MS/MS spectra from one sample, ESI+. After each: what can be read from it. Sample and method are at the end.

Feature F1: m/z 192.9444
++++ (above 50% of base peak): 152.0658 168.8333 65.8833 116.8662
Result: Likely inorganic or metal-containing ion. Estimated probability 0.65. tR 1472 s. Collision energy 53.

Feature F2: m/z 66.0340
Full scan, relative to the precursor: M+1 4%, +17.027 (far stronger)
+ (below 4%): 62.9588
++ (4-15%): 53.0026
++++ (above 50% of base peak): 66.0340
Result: Best ion formula, uncertain: C4H4N+. Another ion of the same compound would help confirm this. tR 1594 s. Collision energy 53.

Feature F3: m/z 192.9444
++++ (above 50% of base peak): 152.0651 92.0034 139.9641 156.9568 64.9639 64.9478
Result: Likely inorganic or metal-containing ion. Estimated probability 0.65. tR 1629 s. Collision energy 53.

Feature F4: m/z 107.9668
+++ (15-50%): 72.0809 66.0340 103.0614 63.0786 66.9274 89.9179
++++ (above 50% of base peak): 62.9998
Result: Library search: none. Formula: undetermined. The spectrum may be mixed. tR 1776 s. Collision energy 53.

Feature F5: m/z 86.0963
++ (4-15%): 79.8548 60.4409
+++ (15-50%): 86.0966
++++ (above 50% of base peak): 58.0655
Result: Composition C5H12N+; not identified further. Another ion of the same compound would help confirm this. Estimated probability 0.98. The spectrum may be mixed. tR 1954 s. Collision energy 53.

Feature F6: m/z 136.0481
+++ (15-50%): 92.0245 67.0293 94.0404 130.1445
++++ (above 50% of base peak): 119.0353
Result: Composition C4H7N3NaO+; not identified further. Another ion of the same compound would help confirm this. The spectrum may be mixed. tR 1980 s. Collision energy 53.

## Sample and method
Sample origin: Mus musculus
MS platform: Thermo Q Exactive Orbitrap
Sample: material: duodenum intestinal content; time: 4 h after injection; treatment: intracerebroventricular leptin; dose: 3 µg per mouse; sample source: Intestinal content; treatment group: Leptin
Title: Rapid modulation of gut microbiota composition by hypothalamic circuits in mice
